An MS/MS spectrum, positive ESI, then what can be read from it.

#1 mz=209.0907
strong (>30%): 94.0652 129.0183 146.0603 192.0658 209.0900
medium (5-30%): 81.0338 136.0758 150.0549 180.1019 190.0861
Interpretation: By mass alone: 136.0758 C8H10NO+, 94.0652 C6H8N+, 81.0338 C5H5O+. No confident formula. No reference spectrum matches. Observed at 0.5 min.

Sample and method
Organism or sample type: Homo sapiens
Acquired on: Q Exactive
Study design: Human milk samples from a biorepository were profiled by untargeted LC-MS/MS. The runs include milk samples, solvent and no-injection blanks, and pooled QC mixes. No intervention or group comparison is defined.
This injection: material: human milk
